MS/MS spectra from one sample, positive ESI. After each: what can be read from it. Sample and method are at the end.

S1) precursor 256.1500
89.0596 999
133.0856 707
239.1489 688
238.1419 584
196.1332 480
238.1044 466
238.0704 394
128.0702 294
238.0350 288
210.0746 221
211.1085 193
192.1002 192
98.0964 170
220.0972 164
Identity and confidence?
By mass alone: 98.0964 C6H12N+, 89.0596 C4H9O2+. Elutes at 94 s.

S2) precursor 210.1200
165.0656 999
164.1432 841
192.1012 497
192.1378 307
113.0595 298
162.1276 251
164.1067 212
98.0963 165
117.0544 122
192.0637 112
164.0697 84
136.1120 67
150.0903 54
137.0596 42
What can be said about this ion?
By mass alone: 164.1432 C11H18N+, 162.1276 C11H16N+, 136.1120 C9H14N+, 113.0595 C6H9O2+, 98.0963 C6H12N+. Elutes at 160 s.

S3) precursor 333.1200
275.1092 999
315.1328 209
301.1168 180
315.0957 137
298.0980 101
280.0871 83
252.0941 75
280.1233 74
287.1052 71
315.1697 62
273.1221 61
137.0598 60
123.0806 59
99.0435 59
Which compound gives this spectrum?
By mass alone: 137.0598 C8H9O2+, 99.0435 C5H7O2+. Elutes at 166 s.

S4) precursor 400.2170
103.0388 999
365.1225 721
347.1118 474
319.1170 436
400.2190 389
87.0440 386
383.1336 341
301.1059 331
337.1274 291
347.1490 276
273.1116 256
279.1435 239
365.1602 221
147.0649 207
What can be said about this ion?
Likely formula C16H30O10 ([M+NH4]+, ion C16H34NO10+). Some main peaks are unassigned, so the spectrum may be mixed. Elutes at 204 s.

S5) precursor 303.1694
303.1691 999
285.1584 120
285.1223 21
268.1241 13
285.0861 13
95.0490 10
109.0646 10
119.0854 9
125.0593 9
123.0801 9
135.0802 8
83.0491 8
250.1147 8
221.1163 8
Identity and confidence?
Losses from the precursor: H2O to 285.1584. Candidate ion formulas, none certain: C17H23N2O3+ 0.89. If right, neutral C17H22N2O3, [M+H]+. Assuming C17H23N2O3+: fragments: 285.1584 C17H21N2O2+, 221.1163 C13H17O3+, 125.0593 C7H9O2+, 119.0854 C9H11+, 109.0646 C7H9O+, 95.0490 C6H7O+, 83.0491 C5H7O+. Elutes at 209 s.

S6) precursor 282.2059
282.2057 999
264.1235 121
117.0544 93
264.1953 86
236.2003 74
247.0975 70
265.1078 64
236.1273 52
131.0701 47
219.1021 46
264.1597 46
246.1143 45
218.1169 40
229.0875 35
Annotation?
Likely formula C16H27NO3 ([M+H]+, ion C16H28NO3+). Elutes at 235 s.

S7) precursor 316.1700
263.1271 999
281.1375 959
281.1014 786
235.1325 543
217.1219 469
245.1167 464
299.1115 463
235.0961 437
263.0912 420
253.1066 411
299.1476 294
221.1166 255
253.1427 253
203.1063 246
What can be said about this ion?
No confident match or formula. Elutes at 236 s.

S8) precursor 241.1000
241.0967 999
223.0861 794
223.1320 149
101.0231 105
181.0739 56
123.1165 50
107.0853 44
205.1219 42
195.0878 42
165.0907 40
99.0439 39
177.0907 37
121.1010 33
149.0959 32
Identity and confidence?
By mass alone: 123.1165 C9H15+, 107.0853 C8H11+. Elutes at 255 s.

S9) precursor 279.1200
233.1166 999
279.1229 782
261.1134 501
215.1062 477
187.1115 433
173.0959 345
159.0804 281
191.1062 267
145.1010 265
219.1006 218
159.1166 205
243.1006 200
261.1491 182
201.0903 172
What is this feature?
No confident match or formula. Elutes at 276 s.

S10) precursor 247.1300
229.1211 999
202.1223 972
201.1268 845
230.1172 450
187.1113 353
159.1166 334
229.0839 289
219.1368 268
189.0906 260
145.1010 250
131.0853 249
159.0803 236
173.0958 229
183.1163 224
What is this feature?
No confident match or formula. Elutes at 296 s.

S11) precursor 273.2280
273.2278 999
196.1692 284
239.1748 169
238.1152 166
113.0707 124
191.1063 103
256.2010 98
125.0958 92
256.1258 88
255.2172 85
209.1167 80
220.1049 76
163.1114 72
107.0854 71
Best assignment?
Best ion formula, uncertain: C13H29N4O2+. Elutes at 300 s.
Fragment ions: 273.2278 precursor; 256.2010 C13H26N3O2+ (loss of NH3); 255.2172 C13H27N4O+ (loss of H2O); 196.1692 C12H22NO+ (loss of CH7N3O); 125.0958 C8H13O+; 113.0707 C5H9N2O+; 107.0854 C8H11+

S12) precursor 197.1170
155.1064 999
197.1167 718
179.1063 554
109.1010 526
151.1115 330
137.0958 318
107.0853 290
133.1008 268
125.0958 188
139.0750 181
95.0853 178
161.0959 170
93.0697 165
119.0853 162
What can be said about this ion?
Tentatively Loliolide, CC1(C)CC(O)CC2(C)OC(=O)C=C12 (C11H16O3, [M+H]+). Elutes at 317 s.
Fragment ions: 197.1167 precursor; 179.1063 C11H15O2+ (loss of H2O); 161.0959 C11H13O+ (loss of 2 H2O); 155.1064 C9H15O2+ (loss of C2H2O); 151.1115 C10H15O+ (loss of CH2O2); 139.0750 C8H11O2+ (loss of C3H6O); 137.0958 C9H13O+ (loss of C2H4O2); 125.0958 C8H13O+ (loss of C3H4O2); 119.0853 C9H11+ (loss of C2H6O3); 109.1010 C8H13+ (loss of C3H4O3); 107.0853 C8H11+ (loss of C3H6O3); 95.0853 C7H11+; 93.0697 C7H9+
Candidates for C11H16O3 [M+H]+, with the chance of each: 54% Loliolide, CC1(C)CC(O)CC2(C)OC(=O)C=C12; 3% 2-acetyl-4,4,6-trimethylcyclohexane-1,3-dione, CC(=O)C1C(=O)C(C)CC(C)(C)C1=O; 43% none of these

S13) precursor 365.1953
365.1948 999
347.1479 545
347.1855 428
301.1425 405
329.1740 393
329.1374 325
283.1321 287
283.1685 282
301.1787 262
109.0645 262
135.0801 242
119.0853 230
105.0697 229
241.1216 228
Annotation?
Ion formula C20H29O6+; adduct and structure open. Elutes at 325 s.
Fragment ions: 365.1948 precursor; 347.1855 C20H27O5+ (loss of H2O); 329.1740 C20H25O4+ (loss of 2 H2O); 301.1787 C19H25O3+ (loss of CH2O2 + H2O); 301.1425 C18H21O4+ (loss of C2H8O2); 283.1685 C19H23O2+ (loss of CH6O4); 283.1321 C18H19O3+ (loss of C2H10O3); 119.0853 C9H11+; 109.0645 C7H9O+; 105.0697 C8H9+

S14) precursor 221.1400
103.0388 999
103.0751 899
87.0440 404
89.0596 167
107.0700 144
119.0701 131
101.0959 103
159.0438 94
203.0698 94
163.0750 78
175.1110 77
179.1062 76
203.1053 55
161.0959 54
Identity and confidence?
By mass alone: 119.0701 C5H11O3+, 107.0700 C4H11O3+, 103.0751 C5H11O2+, 103.0388 C4H7O3+, 101.0959 C6H13O+, 89.0596 C4H9O2+, 87.0440 C4H7O2+. Elutes at 331 s.

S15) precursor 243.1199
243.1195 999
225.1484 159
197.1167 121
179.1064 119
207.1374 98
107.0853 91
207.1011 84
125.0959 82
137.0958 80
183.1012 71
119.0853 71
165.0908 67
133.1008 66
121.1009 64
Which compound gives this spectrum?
Likely formula C10H20O5 ([M+Na]+, ion C10H20NaO5+). Another ion of the same compound would help confirm this. Elutes at 332 s.
Fragment ions: 243.1195 precursor; 183.1012 C10H15O3+ (loss of H5NaO2); 165.0908 C10H13O2+ (loss of H7NaO3); 137.0958 C9H13O+; 125.0959 C8H13O+; 119.0853 C9H11+; 107.0853 C8H11+

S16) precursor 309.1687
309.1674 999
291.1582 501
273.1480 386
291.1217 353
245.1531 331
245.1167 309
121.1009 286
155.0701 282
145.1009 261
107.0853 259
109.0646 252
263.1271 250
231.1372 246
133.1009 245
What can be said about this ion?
Best ion formula, uncertain: C17H25O5+. Elutes at 338 s.
Fragment ions: 309.1674 precursor; 291.1582 C17H23O4+ (loss of H2O); 273.1480 C17H21O3+ (loss of 2 H2O); 263.1271 C15H19O4+ (loss of C2H6O); 245.1531 C16H21O2+ (loss of CH2O2 + H2O); 245.1167 C15H17O3+ (loss of C2H8O2); 231.1372 C15H19O2+ (loss of C2H6O3); 155.0701 C8H11O3+; 109.0646 C7H9O+; 107.0853 C8H11+

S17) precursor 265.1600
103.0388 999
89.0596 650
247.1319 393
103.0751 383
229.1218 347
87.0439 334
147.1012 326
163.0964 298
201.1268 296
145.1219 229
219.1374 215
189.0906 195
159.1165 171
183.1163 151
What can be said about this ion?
No annotation. Elutes at 349 s.

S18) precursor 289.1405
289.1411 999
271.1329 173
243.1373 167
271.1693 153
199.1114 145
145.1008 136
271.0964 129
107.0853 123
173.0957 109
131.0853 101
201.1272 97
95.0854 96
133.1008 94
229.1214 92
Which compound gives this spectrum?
Ion formula C15H22NaO4+; adduct and structure open. Another ion of the same compound would help confirm this. Elutes at 358 s.
Fragment ions: 289.1411 precursor; 229.1214 C15H17O2+ (loss of H5NaO2); 201.1272 C14H17O+ (loss of CH5NaO3); 199.1114 C14H15O+ (loss of CH7NaO3); 173.0957 C12H13O+; 131.0853 C10H11+; 107.0853 C8H11+; 95.0854 C7H11+

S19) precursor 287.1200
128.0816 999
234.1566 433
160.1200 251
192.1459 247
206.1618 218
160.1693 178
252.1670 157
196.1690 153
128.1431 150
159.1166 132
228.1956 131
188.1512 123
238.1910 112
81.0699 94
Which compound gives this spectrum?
By mass alone: 81.0699 C6H9+. Elutes at 361 s.

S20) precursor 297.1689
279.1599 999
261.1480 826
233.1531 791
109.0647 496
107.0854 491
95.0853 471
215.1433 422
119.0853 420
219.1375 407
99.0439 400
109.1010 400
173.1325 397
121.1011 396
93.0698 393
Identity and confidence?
Ion formula C16H25O5+; adduct and structure open. Elutes at 402 s.
Fragment ions: 261.1480 C16H21O3+ (loss of 2 H2O); 233.1531 C15H21O2+ (loss of CH2O2 + H2O); 219.1375 C14H19O2+ (loss of C2H6O3); 215.1433 C15H19O+ (loss of CH6O4); 173.1325 C13H17+; 119.0853 C9H11+; 109.1010 C8H13+; 109.0647 C7H9O+; 107.0854 C8H11+; 99.0439 C5H7O2+; 95.0853 C7H11+; 93.0698 C7H9+

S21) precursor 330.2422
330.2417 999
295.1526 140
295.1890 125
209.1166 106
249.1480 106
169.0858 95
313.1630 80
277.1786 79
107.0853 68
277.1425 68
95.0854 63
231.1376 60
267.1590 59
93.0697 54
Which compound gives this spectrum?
Best ion formula, uncertain: C21H32NO2+. Elutes at 405 s.
Fragment ions: 330.2417 precursor; 231.1376 C15H19O2+ (loss of C6H13N); 107.0853 C8H11+; 95.0854 C7H11+; 93.0697 C7H9+
Candidates for C21H31NO2 [M+H]+, with the chance of each: 8% Androisoxazole, CC12Cc3conc3CC1CCC1C2CCC2(C)C1CCC2(C)O; 3% CC(N=O)C1=CCC2C3CC=C4CC(O)CCC4(C)C3CCC12C; 89% none of these

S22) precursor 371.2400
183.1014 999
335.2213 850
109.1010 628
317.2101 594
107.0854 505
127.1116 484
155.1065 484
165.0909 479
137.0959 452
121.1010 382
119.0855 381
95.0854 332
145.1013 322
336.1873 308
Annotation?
By mass alone: 165.0909 C10H13O2+, 155.1065 C9H15O2+, 137.0959 C9H13O+, 127.1116 C8H15O+, 119.0855 C9H11+, 109.1010 C8H13+, 107.0854 C8H11+, 95.0854 C7H11+. Elutes at 409 s.

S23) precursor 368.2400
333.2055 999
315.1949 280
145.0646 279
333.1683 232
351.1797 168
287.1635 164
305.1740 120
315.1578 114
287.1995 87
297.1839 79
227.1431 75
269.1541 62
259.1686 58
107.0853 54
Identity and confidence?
By mass alone: 107.0853 C8H11+. Elutes at 437 s.

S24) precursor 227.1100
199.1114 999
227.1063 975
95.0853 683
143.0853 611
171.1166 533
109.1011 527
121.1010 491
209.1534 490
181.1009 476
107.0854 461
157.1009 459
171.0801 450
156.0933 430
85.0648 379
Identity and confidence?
By mass alone: 109.1011 C8H13+, 107.0854 C8H11+, 95.0853 C7H11+, 85.0648 C5H9O+. Elutes at 440 s.

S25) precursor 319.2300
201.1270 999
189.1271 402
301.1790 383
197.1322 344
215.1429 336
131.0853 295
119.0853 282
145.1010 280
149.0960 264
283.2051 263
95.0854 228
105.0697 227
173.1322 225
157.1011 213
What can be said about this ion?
By mass alone: 119.0853 C9H11+, 105.0697 C8H9+, 95.0854 C7H11+. Elutes at 447 s.

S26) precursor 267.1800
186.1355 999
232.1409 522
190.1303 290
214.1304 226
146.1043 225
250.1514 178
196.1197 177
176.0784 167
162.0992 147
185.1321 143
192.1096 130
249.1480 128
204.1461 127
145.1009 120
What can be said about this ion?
Unknown. Elutes at 475 s.

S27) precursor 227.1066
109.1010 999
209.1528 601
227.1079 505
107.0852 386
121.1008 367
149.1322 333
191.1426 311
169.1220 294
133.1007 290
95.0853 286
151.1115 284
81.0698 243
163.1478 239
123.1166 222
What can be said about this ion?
Best ion formula, uncertain: C15H15O2+. Elutes at 498 s.

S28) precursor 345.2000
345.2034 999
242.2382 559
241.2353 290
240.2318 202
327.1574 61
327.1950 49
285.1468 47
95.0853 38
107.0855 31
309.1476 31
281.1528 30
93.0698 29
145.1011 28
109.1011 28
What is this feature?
By mass alone: 109.1011 C8H13+, 107.0855 C8H11+, 95.0853 C7H11+, 93.0698 C7H9+. Elutes at 512 s.

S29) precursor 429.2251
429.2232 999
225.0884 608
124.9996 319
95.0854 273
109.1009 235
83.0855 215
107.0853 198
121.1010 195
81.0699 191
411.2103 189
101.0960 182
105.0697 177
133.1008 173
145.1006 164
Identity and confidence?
[M+H]+ of C18H37O9P; a weak lead is 4-[2-[bis(2-butoxyethoxy)phosphoryloxy]ethoxy]butanoic acid, CCCCOCCOP(=O)(OCCOCCCC)OCCOCCCC(=O)O or something close to it. Elutes at 532 s.
Fragment ions: 429.2232 precursor; 225.0884 C8H18O5P+; 124.9996 C2H6O4P+; 109.1009 C8H13+; 107.0853 C8H11+; 105.0697 C8H9+; 101.0960 C6H13O+; 95.0854 C7H11+; 83.0855 C6H11+; 81.0699 C6H9+
Candidates for C18H37O9P [M+H]+, with the chance of each: 32% 4-[2-[bis(2-butoxyethoxy)phosphoryloxy]ethoxy]butanoic acid, CCCCOCCOP(=O)(OCCOCCCC)OCCOCCCC(=O)O; 68% none of these
